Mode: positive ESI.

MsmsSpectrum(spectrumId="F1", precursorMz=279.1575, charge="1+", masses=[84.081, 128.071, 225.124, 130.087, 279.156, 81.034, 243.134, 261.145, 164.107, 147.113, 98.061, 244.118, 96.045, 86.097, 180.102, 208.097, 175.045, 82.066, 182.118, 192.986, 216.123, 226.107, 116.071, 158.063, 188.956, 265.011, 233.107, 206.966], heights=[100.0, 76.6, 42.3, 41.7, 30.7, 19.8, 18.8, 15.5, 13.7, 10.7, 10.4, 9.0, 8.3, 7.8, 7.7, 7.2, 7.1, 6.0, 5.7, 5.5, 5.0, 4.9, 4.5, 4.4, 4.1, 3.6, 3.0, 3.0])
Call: Low-mass fragments fit 147.113 C6H15N2O2+, 130.087 C6H12NO2+, 128.071 C6H10NO2+, 98.061 C5H8NO+, 86.097 C5H12N+, 84.081 C5H10N+, 82.066 C5H8N+, 81.034 C5H5O+. RT 0.3 min.

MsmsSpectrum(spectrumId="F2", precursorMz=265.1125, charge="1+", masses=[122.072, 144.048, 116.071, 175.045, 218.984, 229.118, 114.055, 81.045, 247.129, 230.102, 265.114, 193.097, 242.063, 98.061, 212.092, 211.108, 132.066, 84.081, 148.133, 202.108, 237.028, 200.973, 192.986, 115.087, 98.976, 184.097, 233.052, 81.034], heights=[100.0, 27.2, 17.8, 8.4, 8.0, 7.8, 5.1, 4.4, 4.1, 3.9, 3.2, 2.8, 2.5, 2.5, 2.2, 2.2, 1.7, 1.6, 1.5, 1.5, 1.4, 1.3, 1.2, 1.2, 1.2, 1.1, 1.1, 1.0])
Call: Low-mass fragments fit 122.072 C6H8N3+. Ranked ion formulas (unconfirmed): C12H17N4OS+ (score 0.14, explains 46%). RT 0.3 min.

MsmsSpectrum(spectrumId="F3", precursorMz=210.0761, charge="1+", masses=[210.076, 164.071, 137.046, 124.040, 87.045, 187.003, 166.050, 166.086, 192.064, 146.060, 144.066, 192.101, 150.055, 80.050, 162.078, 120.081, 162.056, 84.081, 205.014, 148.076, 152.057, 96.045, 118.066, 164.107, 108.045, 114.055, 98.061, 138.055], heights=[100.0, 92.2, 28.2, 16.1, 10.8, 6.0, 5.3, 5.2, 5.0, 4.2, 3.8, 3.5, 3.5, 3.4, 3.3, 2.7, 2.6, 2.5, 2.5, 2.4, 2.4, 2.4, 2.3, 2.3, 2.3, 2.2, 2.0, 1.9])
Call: C10H12NO4+; most likely C10H11NO4 as [M+H]+. No structure assigned. RT 0.4 min.
Annotated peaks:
  m/z 87.045 C4H7O2+
  m/z 124.040 C6H6NO2+ (C4H6O2 lost)
  m/z 144.066 C6H10NO3+ (C4H2O lost)
  m/z 146.060 C9H8NO+ (CH2O2 + H2O lost)
  m/z 164.071 C9H10NO2+ (CH2O2 lost)
  m/z 166.050 C8H8NO3+ (C2H4O lost)
  m/z 166.086 C9H12NO2+ (CO2 lost)
  m/z 210.076 C10H12NO4+ precursor

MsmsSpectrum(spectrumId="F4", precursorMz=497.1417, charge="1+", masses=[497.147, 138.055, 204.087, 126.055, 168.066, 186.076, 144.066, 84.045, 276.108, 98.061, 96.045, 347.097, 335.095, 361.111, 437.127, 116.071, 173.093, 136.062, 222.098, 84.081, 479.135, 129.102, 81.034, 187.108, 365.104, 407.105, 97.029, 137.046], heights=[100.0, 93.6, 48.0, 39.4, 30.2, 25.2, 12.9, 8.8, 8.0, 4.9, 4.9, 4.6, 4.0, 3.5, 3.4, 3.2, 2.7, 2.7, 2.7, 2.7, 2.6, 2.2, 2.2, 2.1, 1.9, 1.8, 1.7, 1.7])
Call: Ranked ion formulas (unconfirmed): C21H25N2O12+ (score 0.64, explains 92%). The first would be C21H24N2O12 as [M+H]+. Under C21H25N2O12+: assigned ions: 347.097 C14H19O10+, 276.108 C11H18NO7+, 204.087 C8H14NO5+, 186.076 C8H12NO4+, 168.066 C8H10NO3+, 144.066 C6H10NO3+, 138.055 C7H8NO2+, 126.055 C6H8NO2+, 98.061 C5H8NO+, 96.045 C5H6NO+, 84.045 C4H6NO+. RT 0.4 min.

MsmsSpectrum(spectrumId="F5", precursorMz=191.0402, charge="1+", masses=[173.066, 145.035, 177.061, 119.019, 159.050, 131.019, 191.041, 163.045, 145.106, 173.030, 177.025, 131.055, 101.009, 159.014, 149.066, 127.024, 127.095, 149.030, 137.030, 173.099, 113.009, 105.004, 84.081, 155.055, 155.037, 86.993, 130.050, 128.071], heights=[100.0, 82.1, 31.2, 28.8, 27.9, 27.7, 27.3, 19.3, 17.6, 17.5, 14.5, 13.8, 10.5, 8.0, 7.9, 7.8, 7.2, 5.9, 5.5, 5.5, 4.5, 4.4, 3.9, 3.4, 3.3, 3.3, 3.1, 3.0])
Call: Losses from the precursor: H2O to 173.030, CO to 163.045, CH2O2 to 145.035, C2H4O2 to 131.019. RT 0.4 min.

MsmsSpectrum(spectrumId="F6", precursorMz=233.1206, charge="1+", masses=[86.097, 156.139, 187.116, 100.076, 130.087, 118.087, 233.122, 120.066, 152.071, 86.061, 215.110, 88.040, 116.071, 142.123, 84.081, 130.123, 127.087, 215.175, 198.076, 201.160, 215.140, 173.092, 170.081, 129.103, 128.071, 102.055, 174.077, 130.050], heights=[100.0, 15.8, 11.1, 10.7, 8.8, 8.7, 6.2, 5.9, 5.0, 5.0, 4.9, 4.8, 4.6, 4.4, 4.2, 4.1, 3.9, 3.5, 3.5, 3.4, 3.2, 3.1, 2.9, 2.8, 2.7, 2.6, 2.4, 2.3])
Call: Losses from the precursor: CH2O2 to 187.116. Low-mass fragments fit 156.139 C9H18NO+, 120.066 C4H10NO3+. RT 0.5 min.

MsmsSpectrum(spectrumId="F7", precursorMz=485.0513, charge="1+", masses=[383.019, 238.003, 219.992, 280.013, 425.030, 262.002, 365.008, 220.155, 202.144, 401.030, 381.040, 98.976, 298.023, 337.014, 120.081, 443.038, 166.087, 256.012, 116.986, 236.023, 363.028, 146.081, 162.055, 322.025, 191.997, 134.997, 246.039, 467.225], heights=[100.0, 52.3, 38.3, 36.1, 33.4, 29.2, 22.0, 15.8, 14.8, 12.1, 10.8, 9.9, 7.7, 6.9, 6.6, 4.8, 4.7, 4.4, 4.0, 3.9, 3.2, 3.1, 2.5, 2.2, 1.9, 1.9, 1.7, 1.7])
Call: Losses from the precursor: C2H4O2 to 425.030. Low-mass fragments fit 120.081 C8H10N+. RT 0.8 min.

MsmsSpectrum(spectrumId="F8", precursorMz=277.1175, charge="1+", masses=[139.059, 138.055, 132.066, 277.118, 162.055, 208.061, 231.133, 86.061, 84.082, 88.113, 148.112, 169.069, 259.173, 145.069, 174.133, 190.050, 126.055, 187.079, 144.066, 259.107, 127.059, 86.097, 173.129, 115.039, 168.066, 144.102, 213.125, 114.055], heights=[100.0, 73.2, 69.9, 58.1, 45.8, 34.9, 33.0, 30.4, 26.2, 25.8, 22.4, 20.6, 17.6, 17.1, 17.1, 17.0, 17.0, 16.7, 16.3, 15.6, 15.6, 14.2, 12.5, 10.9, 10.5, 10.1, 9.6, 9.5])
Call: Tentative composition C14H17N2O4+. RT 0.8 min.
Annotated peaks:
  m/z 84.082 C5H10N+
  m/z 86.061 C4H8NO+
  m/z 86.097 C5H12N+
  m/z 114.055 C5H8NO2+
  m/z 115.039 C5H7O3+
  m/z 126.055 C6H8NO2+
  m/z 132.066 C5H10NO3+
  m/z 138.055 C7H8NO2+
  m/z 144.066 C6H10NO3+
  m/z 148.112 C10H14N+
  m/z 162.055 C9H8NO2+
  m/z 168.066 C8H10NO3+
  m/z 190.050 C10H8NO3+ (C4H9NO lost)
  m/z 208.061 C10H10NO4+ (C4H7N lost)
  m/z 259.107 C14H15N2O3+ (H2O lost)
  m/z 277.118 C14H17N2O4+ precursor

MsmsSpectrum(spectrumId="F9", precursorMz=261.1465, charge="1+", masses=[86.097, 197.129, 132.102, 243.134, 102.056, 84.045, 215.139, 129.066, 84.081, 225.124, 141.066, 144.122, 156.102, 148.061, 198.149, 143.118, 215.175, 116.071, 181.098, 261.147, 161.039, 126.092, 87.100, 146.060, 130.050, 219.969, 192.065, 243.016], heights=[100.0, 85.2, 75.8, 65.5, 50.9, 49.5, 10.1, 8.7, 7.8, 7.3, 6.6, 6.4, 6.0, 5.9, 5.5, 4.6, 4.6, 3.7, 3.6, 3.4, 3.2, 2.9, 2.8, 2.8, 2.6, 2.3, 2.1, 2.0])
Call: Low-mass fragments fit 156.102 C8H14NO2+, 141.066 C6H9N2O2+, 132.102 C6H14NO2+, 129.066 C5H9N2O2+, 102.056 C4H8NO2+, 86.097 C5H12N+, 84.081 C5H10N+, 84.045 C4H6NO+. RT 1.2 min.

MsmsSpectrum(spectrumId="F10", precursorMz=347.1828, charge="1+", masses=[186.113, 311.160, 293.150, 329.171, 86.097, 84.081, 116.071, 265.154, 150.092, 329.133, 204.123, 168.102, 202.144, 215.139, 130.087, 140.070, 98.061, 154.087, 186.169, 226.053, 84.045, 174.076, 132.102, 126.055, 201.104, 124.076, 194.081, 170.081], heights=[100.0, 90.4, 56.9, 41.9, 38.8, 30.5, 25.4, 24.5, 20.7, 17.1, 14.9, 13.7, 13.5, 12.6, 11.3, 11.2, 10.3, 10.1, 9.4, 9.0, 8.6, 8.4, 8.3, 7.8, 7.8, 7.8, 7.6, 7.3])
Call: C15H27N2O7+; most likely C15H26N2O7 as [M+H]+. No structure assigned. RT 1.2 min.
Annotated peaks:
  m/z 84.045 C4H6NO+
  m/z 84.081 C5H10N+
  m/z 86.097 C5H12N+
  m/z 98.061 C5H8NO+
  m/z 116.071 C5H10NO2+
  m/z 124.076 C7H10NO+
  m/z 126.055 C6H8NO2+
  m/z 130.087 C6H12NO2+
  m/z 132.102 C6H14NO2+
  m/z 140.070 C7H10NO2+
  m/z 150.092 C9H12NO+
  m/z 154.087 C8H12NO2+
  m/z 168.102 C9H14NO2+
  m/z 170.081 C8H12NO3+
  m/z 174.076 C7H12NO4+
  m/z 186.113 C9H16NO3+
  m/z 201.104 C12H13N2O+
  m/z 202.144 C10H20NO3+
  m/z 204.123 C9H18NO4+
  m/z 215.139 C10H19N2O3+
  m/z 265.154 C14H21N2O3+ (CH6O4 lost)
  m/z 293.150 C15H21N2O4+ (3 H2O lost)
  m/z 311.160 C15H23N2O5+ (2 H2O lost)
  m/z 329.171 C15H25N2O6+ (H2O lost)

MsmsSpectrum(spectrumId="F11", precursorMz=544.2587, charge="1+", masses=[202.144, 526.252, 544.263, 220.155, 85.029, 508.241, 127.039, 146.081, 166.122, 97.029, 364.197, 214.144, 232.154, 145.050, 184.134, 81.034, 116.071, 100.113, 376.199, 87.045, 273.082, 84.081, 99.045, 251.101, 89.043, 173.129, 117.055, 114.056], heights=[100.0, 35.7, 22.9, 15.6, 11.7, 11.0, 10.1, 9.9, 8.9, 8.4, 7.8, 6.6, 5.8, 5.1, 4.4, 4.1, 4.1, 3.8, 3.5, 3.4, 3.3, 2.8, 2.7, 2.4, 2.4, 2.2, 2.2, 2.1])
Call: C22H42NO14+; most likely C22H41NO14 as [M+H]+. No structure assigned. RT 1.5 min.
Annotated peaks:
  m/z 81.034 C5H5O+
  m/z 85.029 C4H5O2+
  m/z 97.029 C5H5O2+
  m/z 116.071 C5H10NO2+
  m/z 127.039 C6H7O3+
  m/z 145.050 C6H9O4+
  m/z 146.081 C6H12NO3+
  m/z 166.122 C10H16NO+
  m/z 184.134 C10H18NO2+
  m/z 202.144 C10H20NO3+
  m/z 214.144 C11H20NO3+
  m/z 220.155 C10H22NO4+
  m/z 232.154 C11H22NO4+
  m/z 364.197 C16H30NO8+
  m/z 508.241 C22H38NO12+ (2 H2O lost)
  m/z 526.252 C22H40NO13+ (H2O lost)
  m/z 544.263 C22H42NO14+ precursor

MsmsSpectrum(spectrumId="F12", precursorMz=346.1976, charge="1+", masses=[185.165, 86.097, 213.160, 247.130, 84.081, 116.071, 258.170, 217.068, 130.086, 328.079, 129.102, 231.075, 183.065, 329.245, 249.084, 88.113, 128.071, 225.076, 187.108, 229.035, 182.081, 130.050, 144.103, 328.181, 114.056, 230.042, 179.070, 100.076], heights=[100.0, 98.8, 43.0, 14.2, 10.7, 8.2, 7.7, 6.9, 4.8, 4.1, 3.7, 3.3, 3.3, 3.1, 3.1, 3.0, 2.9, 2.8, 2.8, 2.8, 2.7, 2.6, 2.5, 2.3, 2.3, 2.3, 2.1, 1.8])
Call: C15H28N3O6+; most likely C15H27N3O6 as [M+H]+. No structure assigned. Likely class: Polypeptides. RT 1.7 min.
Possible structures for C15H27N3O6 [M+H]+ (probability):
  Leu-Val-Asp, CC(C)CC(N)C(=O)NC(C(=O)NC(CC(=O)O)C(=O)O)C(C)C: 0.30
  Ile-Val-Asp, CCC(C)C(N)C(=O)NC(C(=O)NC(CC(=O)O)C(=O)O)C(C)C: 0.10
  not listed: 0.60
Annotated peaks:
  m/z 84.081 C5H10N+
  m/z 86.097 C5H12N+
  m/z 116.071 C5H10NO2+
  m/z 130.086 C6H12NO2+
  m/z 185.165 C10H21N2O+
  m/z 213.160 C11H21N2O2+
  m/z 247.130 C10H19N2O5+ (C5H9NO lost)
  m/z 258.170 C13H24NO4+ (C2H4N2O2 lost)

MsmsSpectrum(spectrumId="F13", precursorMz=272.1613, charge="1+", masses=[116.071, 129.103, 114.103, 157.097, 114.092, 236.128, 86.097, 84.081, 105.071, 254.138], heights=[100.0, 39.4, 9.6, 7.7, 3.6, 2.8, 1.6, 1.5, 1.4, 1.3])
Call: Tentative composition C12H22N3O4+. RT 1.8 min.
Annotated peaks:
  m/z 114.103 C5H12N3+
  m/z 116.071 C5H10NO2+
  m/z 129.103 C6H13N2O+
  m/z 157.097 C7H13N2O2+

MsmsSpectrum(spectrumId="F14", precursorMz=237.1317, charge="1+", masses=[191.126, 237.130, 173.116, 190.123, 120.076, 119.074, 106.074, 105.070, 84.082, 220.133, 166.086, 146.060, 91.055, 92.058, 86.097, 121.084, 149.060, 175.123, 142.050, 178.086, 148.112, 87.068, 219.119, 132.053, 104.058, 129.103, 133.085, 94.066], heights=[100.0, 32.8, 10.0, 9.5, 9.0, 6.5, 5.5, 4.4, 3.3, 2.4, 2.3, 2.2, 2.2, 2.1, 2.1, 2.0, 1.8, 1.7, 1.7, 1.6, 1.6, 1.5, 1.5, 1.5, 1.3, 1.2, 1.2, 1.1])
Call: Composition C13H18NO3+; not identified further. What was isolated is the M+1 isotope of that ion. RT 2.1 min.

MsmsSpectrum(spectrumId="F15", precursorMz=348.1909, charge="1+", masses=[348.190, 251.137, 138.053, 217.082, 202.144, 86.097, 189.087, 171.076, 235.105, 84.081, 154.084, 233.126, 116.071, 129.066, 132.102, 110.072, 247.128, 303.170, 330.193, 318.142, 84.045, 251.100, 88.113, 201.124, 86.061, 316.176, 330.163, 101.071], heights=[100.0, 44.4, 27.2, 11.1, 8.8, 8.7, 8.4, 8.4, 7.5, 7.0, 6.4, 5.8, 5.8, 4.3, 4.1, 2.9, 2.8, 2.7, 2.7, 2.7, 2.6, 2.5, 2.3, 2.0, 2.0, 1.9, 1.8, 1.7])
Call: Tentative composition C16H27N3NaO4+. This scan alone may not settle the call. RT 2.2 min.
Annotated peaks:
  m/z 84.045 C4H6NO+
  m/z 84.081 C5H10N+
  m/z 86.061 C4H8NO+
  m/z 86.097 C5H12N+
  m/z 88.113 C5H14N+
  m/z 110.072 C5H8N3+
  m/z 116.071 C5H10NO2+
  m/z 129.066 C5H9N2O2+
  m/z 132.102 C6H14NO2+
  m/z 138.053 C5H9NNaO2+
  m/z 154.084 C6H13NNaO2+
  m/z 171.076 C7H11N2O3+
  m/z 189.087 C7H13N2O4+
  m/z 201.124 C9H17N2O3+
  m/z 202.144 C10H20NO3+
  m/z 217.082 C9H12N3NaO2+•
  m/z 233.126 C11H18N2NaO2+
  m/z 235.105 C10H16N2NaO3+
  m/z 251.100 C10H16N2NaO4+ (C6H11N lost)
  m/z 251.137 C11H20N2NaO3+ (C5H7NO lost)
  m/z 318.142 C14H21N3NaO4+ (C2H6 lost)
  m/z 348.190 C16H27N3NaO4+ precursor

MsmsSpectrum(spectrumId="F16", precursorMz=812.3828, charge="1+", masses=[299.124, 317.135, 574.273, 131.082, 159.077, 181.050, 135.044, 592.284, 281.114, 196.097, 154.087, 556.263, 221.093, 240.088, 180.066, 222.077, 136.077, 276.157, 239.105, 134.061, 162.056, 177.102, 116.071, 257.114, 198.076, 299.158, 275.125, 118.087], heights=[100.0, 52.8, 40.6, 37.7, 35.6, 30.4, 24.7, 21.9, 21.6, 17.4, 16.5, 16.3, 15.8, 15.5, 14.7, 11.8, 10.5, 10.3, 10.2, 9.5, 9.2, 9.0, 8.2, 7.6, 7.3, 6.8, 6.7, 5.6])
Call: Low-mass fragments fit 159.077 C6H11N2O3+, 154.087 C8H12NO2+, 136.077 C8H10NO+, 131.082 C5H11N2O2+, 118.087 C5H12NO2+, 116.071 C5H10NO2+. RT 2.3 min.

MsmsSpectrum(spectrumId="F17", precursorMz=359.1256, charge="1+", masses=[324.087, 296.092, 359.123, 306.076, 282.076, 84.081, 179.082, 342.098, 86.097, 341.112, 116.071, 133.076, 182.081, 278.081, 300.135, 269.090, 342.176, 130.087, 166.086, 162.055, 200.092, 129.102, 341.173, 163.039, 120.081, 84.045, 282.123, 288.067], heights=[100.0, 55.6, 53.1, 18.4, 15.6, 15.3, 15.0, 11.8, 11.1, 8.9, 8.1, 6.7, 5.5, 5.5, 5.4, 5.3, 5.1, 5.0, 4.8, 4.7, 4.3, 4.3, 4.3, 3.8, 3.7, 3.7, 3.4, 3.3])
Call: Low-mass fragments fit 133.076 C8H9N2+, 116.071 C5H10NO2+, 86.097 C5H12N+, 84.081 C5H10N+. Ranked ion formulas (unconfirmed): C18H19N2O6+ (score 0.47, explains 89%). RT 2.4 min.

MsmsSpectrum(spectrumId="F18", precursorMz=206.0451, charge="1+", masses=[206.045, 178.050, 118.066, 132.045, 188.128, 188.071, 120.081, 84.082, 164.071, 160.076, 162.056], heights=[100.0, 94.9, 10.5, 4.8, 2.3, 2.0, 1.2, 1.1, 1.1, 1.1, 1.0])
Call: [M+H]+ of C10H7NO4, probably xanthurenic acid, O=C(O)c1cc(O)c2cccc(O)c2n1. RT 2.5 min.
Possible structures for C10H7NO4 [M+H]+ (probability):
  xanthurenic acid, O=C(O)c1cc(O)c2cccc(O)c2n1: 0.71
  not listed: 0.29
Annotated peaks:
  m/z 118.066 C8H8N+ (C2O4 lost)
  m/z 132.045 C8H6NO+ (C2H2O3 lost)
  m/z 178.050 C9H8NO3+ (CO lost)
  m/z 206.045 C10H8NO4+ precursor

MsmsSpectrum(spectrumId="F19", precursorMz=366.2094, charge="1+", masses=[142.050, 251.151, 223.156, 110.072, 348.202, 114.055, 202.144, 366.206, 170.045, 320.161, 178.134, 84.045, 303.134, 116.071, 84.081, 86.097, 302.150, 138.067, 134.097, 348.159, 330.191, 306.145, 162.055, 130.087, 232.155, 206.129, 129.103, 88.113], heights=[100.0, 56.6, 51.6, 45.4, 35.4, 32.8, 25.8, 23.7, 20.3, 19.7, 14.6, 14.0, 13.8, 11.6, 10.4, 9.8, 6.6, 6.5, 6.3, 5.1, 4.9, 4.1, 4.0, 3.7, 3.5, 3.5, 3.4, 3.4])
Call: Low-mass fragments fit 142.050 C6H8NO3+, 138.067 C6H8N3O+, 134.097 C9H12N+, 116.071 C5H10NO2+, 114.055 C5H8NO2+, 86.097 C5H12N+, 84.081 C5H10N+, 84.045 C4H6NO+. RT 2.5 min.

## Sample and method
Species: Mus musculus
MS platform: Q Exactive
Preparation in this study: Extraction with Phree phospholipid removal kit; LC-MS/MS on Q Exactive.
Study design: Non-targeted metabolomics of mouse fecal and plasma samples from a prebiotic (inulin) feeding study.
Treatment: inulin prebiotic
Extract: Phree phospholipid removal kit
Material: feces
Title: Plasma and Fecal Samples
Tags: metabolomics, plasma
